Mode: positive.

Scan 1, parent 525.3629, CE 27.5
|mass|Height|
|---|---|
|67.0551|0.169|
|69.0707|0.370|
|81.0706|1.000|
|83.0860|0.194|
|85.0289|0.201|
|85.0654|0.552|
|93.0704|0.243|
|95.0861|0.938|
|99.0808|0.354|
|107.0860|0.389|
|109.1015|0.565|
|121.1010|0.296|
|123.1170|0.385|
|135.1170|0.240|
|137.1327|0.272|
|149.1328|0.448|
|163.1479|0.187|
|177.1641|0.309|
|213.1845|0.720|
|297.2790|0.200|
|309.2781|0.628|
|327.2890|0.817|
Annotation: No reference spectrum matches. Tentative formulas, best first: C26H53O10+ (89% of fragment height). The first would be C26H52O10 as [M+H]+. Under C26H53O10+: assigned ions: 327.2890 C20H39O3+, 297.2790 C19H37O2+, 213.1845 C13H25O2+, 177.1641 C13H21+, 163.1479 C12H19+, 149.1328 C11H17+, 137.1327 C10H17+, 135.1170 C10H15+, 123.1170 C9H15+, 121.1010 C9H13+, 109.1015 C8H13+, 107.0860 C8H11+, 99.0808 C6H11O+, 95.0861 C7H11+, 93.0704 C7H9+, 85.0654 C5H9O+, 85.0289 C4H5O2+, 83.0860 C6H11+, 81.0706 C6H9+, 69.0707 C5H9+, 67.0551 C5H7+.

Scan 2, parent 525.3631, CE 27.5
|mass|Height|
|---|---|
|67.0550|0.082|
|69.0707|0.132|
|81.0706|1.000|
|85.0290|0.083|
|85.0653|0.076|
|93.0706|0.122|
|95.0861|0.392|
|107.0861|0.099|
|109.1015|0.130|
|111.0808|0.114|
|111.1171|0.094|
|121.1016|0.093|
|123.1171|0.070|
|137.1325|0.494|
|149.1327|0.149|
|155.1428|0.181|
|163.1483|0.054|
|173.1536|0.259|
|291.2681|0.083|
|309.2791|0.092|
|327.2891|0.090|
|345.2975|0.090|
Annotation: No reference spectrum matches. No formula scored well. Fragments with one fitting formula: 173.1536 C10H21O2+, 163.1483 C12H19+, 149.1327 C11H17+, 137.1325 C10H17+, 123.1171 C9H15+, 121.1016 C9H13+, 111.1171 C8H15+, 111.0808 C7H11O+, 109.1015 C8H13+, 107.0861 C8H11+, 95.0861 C7H11+, 93.0706 C7H9+, 85.0653 C5H9O+, 85.0290 C4H5O2+.

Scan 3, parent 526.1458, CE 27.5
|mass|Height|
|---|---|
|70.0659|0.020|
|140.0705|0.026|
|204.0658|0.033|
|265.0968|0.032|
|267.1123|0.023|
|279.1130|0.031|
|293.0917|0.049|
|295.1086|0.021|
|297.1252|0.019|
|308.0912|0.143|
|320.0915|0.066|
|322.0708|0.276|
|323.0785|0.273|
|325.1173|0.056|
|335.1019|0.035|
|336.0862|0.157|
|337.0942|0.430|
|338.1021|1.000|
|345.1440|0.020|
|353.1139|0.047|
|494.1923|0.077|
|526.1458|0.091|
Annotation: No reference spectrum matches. Tentative formulas, best first: C25H24N3O10+ (90% of fragment height).

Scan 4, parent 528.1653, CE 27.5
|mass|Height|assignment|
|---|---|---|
|154.1227|0.025||
|171.1485|0.020||
|290.0808|0.113|C18H12NO3+|
|302.0813|0.032||
|304.0599|0.097|C18H10NO4+|
|318.0757|0.123|C19H12NO4+|
|319.0837|0.537|C19H13NO4+•|
|334.1070|1.000|C20H16NO4+|
|528.1652|0.344|C30H26NO8+ (precursor)|
Annotation: Likely formula C30H25NO8 ([M+H]+, ion C30H26NO8+). Class: Benzophenanthridine alkaloids.
Candidates for C30H25NO8 [M+H]+, with the chance of each: 0.11 COc1ccc2c(c1OC)C(=O)OC2C1c2c(ccc(O)c2OC)-c2ccc3cc4c(cc3c2N1C)OCO4 (in silico); 0.89 not listed

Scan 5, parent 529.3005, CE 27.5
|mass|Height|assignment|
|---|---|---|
|67.0551|0.555|C5H7+|
|69.0707|0.159|C5H9+|
|79.0550|0.171|C6H7+|
|81.0706|0.666|C6H9+|
|93.0704|0.338|C7H9+|
|95.0861|0.492|C7H11+|
|107.0860|0.281|C8H11+|
|109.1018|0.331|C8H13+|
|119.0860|0.173|C9H11+|
|121.1014|0.364|C9H13+|
|123.1171|0.215|C9H15+|
|131.0861|0.159|C10H11+|
|135.1170|0.286|C10H15+|
|141.0185|0.127|C6H5O4+|
|145.1015|0.185|C11H13+|
|149.1323|0.174|C11H17+|
|173.1322|0.153|C13H17+|
|243.2110|0.149|C18H27+|
|261.2211|0.566|C18H29O+|
|335.2581|0.164|C21H35O3+|
|353.2685|1.000|C21H37O4+|
|511.2894|0.127|C27H43O9+|
Annotation: Likely formula C27H44O10 ([M+H]+, ion C27H45O10+). Class: Fatty Acyls.
Candidates for C27H44O10 [M+H]+, with the chance of each: 0.13 CCC=CCC=CCC=CCCCCCCCC(=O)OCC(O)COC1OC(C(=O)O)C(O)C(O)C1O (in silico); 0.87 not listed

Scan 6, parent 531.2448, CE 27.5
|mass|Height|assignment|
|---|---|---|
|56.0505|0.456|C3H6N+|
|72.0453|0.337|C3H6NO+|
|81.0707|0.103|C6H9+|
|109.0652|0.233|C7H9O+|
|117.0662|0.114|C4H9N2O2+|
|130.0654|0.106|C9H8N+|
|137.0598|1.000|C8H9O2+|
|154.0864|0.378|C8H12NO2+|
|159.0916|0.344|C10H11N2+|
|160.0757|0.300|C10H10NO+|
|177.0867|0.145|C6H13N2O4+|
|202.0861|0.747|C12H12NO2+|
|219.1125|0.117|C12H15N2O2+|
|253.1183|0.111|C12H17N2O4+|
|277.1333|0.163|C18H17N2O+|
|295.1448|0.287|C18H19N2O2+|
|355.1653|0.285|C20H23N2O4+|
|372.1918|0.197|C20H26N3O4+|
|471.2242|0.325|C24H31N4O6+|
|499.2195|0.199|C25H31N4O7+|
|513.2357|0.313|C26H33N4O7+|
|531.2450|0.775|C26H35N4O8+ (precursor)|
Annotation: Likely formula C26H34N4O8 ([M+H]+, ion C26H35N4O8+).

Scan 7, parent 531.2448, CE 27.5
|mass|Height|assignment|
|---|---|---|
|56.0505|0.456|C3H6N+|
|72.0453|0.337|C3H6NO+|
|81.0707|0.103|C6H9+|
|109.0652|0.233|C7H9O+|
|117.0662|0.114|C4H9N2O2+|
|130.0654|0.106|C9H8N+|
|137.0598|1.000|C8H9O2+|
|154.0864|0.378|C8H12NO2+|
|159.0916|0.344|C10H11N2+|
|160.0757|0.300|C10H10NO+|
|177.0867|0.145|C6H13N2O4+|
|202.0861|0.747|C12H12NO2+|
|219.1125|0.117|C12H15N2O2+|
|253.1183|0.111|C12H17N2O4+|
|277.1333|0.163|C18H17N2O+|
|295.1448|0.287|C18H19N2O2+|
|355.1653|0.285|C20H23N2O4+|
|372.1918|0.197|C20H26N3O4+|
|471.2242|0.325|C24H31N4O6+|
|499.2195|0.199|C25H31N4O7+|
|513.2357|0.313|C26H33N4O7+|
|531.2450|0.775|C26H35N4O8+ (precursor)|
Annotation: Likely formula C26H34N4O8 ([M+H]+, ion C26H35N4O8+).

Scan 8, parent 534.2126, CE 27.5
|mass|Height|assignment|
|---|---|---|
|70.0661|0.032|C4H8N+|
|86.0973|0.010||
|89.0604|0.010||
|136.0620|0.014||
|173.1299|0.009||
|294.1125|0.220|C18H16NO3+|
|306.1135|0.050|C19H16NO3+|
|308.0925|0.124|C18H14NO4+|
|308.1266|0.021||
|320.0918|0.010||
|321.0958|0.010||
|322.1075|0.332|C19H16NO4+|
|323.1151|0.451|C19H17NO4+•|
|336.1233|0.110|C20H18NO4+|
|337.1310|0.035||
|338.1385|0.564|C20H20NO4+|
|350.1395|0.092|C21H20NO4+|
|490.1826|0.013||
|504.1661|0.016||
|518.1818|0.033|C29H28NO8+|
|519.1927|0.018||
|534.2130|1.000|C30H32NO8+ (precursor)|
Annotation: Likely formula C30H32NO8 ([M]+, ion C30H32NO8+).

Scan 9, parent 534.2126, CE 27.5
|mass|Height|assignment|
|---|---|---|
|70.0661|0.032|C4H8N+|
|86.0973|0.010||
|89.0604|0.010||
|136.0620|0.014||
|173.1299|0.009||
|294.1125|0.220|C18H16NO3+|
|306.1135|0.050|C19H16NO3+|
|308.0925|0.124|C18H14NO4+|
|308.1266|0.021||
|320.0918|0.010||
|321.0958|0.010||
|322.1075|0.332|C19H16NO4+|
|323.1151|0.451|C19H17NO4+•|
|336.1233|0.110|C20H18NO4+|
|337.1310|0.035||
|338.1385|0.564|C20H20NO4+|
|350.1395|0.092|C21H20NO4+|
|490.1826|0.013||
|504.1661|0.016||
|518.1818|0.033|C29H28NO8+|
|519.1927|0.018||
|534.2130|1.000|C30H32NO8+ (precursor)|
Annotation: Likely formula C30H32NO8 ([M]+, ion C30H32NO8+).

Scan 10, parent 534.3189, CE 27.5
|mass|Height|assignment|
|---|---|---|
|60.0817|0.107|C3H10N+|
|71.0737|0.014||
|71.0863|0.013||
|86.0971|0.425|C5H12N+|
|99.0813|0.012||
|104.1075|0.905|C5H14NO+|
|125.0000|0.167|C2H6O4P+|
|184.0735|1.000|C5H15NO4P+|
|516.3044|0.010||
|534.3182|0.757|C26H49NO8P+ (precursor)|
Annotation: Probably PC 18:2, C26H48NO8P, as [M+H]+.

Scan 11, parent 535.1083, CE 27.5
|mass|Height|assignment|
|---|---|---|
|53.0396|0.017||
|55.0188|0.013||
|69.0344|0.051|C4H5O+|
|73.0292|0.014||
|81.0343|0.061|C5H5O+|
|85.0291|0.093|C4H5O2+|
|87.0084|0.035||
|97.0292|0.030||
|99.0445|0.025||
|105.0187|0.023||
|109.0288|0.060|C6H5O2+|
|127.0393|0.067|C6H7O3+|
|145.0495|0.016||
|159.0291|0.034||
|287.0551|1.000|C15H11O6+|
Annotation: Likely UNII-Y21Y84KXUM, O=C(O)CC(=O)OCC1OC(Oc2c(-c3ccc(O)cc3)oc3cc(O)cc(O)c3c2=O)C(O)C(O)C1O or a close isomer (C24H22O14, [M+H]+). Class: Flavonoids.
Candidates for C24H22O14 [M+H]+, with the chance of each: 0.76 UNII-Y21Y84KXUM, O=C(O)CC(=O)OCC1OC(Oc2c(-c3ccc(O)cc3)oc3cc(O)cc(O)c3c2=O)C(O)C(O)C1O; 0.24 not listed

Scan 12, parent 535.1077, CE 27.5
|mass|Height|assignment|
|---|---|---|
|53.0395|0.013||
|55.0188|0.013||
|69.0344|0.056|C4H5O+|
|73.0293|0.013||
|81.0343|0.060|C5H5O+|
|85.0291|0.083|C4H5O2+|
|87.0083|0.044|C3H3O3+|
|97.0288|0.032||
|99.0447|0.020||
|105.0189|0.017||
|109.0288|0.055|C6H5O2+|
|127.0392|0.062|C6H7O3+|
|129.0184|0.010||
|145.0495|0.015||
|159.0289|0.035||
|231.0501|0.011||
|287.0548|1.000|C15H11O6+|
Annotation: Likely UNII-Y21Y84KXUM, O=C(O)CC(=O)OCC1OC(Oc2c(-c3ccc(O)cc3)oc3cc(O)cc(O)c3c2=O)C(O)C(O)C1O or a close isomer (C24H22O14, [M+H]+). Class: Flavonoids.
Candidates for C24H22O14 [M+H]+, with the chance of each: 0.76 UNII-Y21Y84KXUM, O=C(O)CC(=O)OCC1OC(Oc2c(-c3ccc(O)cc3)oc3cc(O)cc(O)c3c2=O)C(O)C(O)C1O; 0.24 not listed

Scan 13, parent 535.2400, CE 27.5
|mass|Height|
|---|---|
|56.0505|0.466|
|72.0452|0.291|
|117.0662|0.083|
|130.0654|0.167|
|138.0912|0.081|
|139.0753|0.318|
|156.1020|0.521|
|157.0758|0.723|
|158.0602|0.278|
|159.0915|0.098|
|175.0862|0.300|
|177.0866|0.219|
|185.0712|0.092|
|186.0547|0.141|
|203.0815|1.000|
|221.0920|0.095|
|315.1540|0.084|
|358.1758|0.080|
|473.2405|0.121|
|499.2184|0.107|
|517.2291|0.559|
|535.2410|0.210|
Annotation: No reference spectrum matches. Tentative formulas, best first: C25H35N4O9+ (77% of fragment height). Losses from the precursor: H2O to 517.2291. Fragments with one fitting formula: 159.0915 C10H11N2+, 157.0758 C10H9N2+, 156.1020 C8H14NO2+, 138.0912 C8H12NO+, 130.0654 C9H8N+, 117.0662 C4H9N2O2+.

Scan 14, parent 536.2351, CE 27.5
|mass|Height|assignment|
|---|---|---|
|56.0505|0.180|C3H6N+|
|70.0660|0.115|C4H8N+|
|72.0452|0.145|C3H6NO+|
|111.0809|0.087|C7H11O+|
|117.0661|0.160|C4H9N2O2+|
|130.0655|0.156|C9H8N+|
|139.0757|0.186|C8H11O2+|
|156.1020|0.468|C8H14NO2+|
|157.0761|0.663|C10H9N2+|
|158.0599|0.187|C10H8NO+|
|159.0916|0.087|C10H11N2+|
|174.1124|0.092|C8H16NO3+|
|175.0864|0.275|C10H11N2O+|
|186.0550|0.118|C11H8NO2+|
|203.0816|1.000|C11H11N2O2+|
|221.0919|0.085|C11H13N2O3+|
|255.1340|0.086|C12H19N2O4+|
|457.2055|0.106|C20H31N3O9+•|
|475.2192|0.241|C23H31N4O7+|
|493.2291|0.088|C23H33N4O8+|
|518.2253|0.377|C24H32N5O8+|
|536.2351|0.094|C24H34N5O9+ (precursor)|
Annotation: Tentative composition C24H34N5O9+.

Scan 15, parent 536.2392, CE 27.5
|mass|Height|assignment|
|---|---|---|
|81.0707|0.090|C6H9+|
|109.0651|0.265|C7H9O+|
|119.0494|0.088|C8H7O+|
|130.0657|0.087|C9H8N+|
|136.0759|1.000|C8H10NO+|
|137.0599|0.643|C8H9O2+|
|157.0767|0.119|C10H9N2+|
|159.0918|0.446|C10H11N2+|
|160.0758|0.287|C10H10NO+|
|179.0702|0.086|C10H11O3+|
|185.0710|0.074|C11H9N2O+|
|188.0707|0.118|C11H10NO2+|
|202.0863|0.453|C12H12NO2+|
|203.0813|0.164|C11H11N2O2+|
|272.1287|0.109|C16H18NO3+|
|295.1443|0.222|C18H19N2O2+|
|355.1652|0.184|C20H23N2O4+|
|476.2196|0.256|C27H30N3O5+|
|490.2344|0.278|C28H32N3O5+|
|504.2133|0.166|C28H30N3O6+|
|518.2294|0.139|C29H32N3O6+|
|536.2390|0.486|C29H34N3O7+ (precursor)|
Annotation: Likely formula C29H33N3O7 ([M+H]+, ion C29H34N3O7+). Class: Carboxylic acids and derivatives.

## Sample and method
Organism listed for the study: Astragalus membranaceus
MS platform: Q Exactive
Study: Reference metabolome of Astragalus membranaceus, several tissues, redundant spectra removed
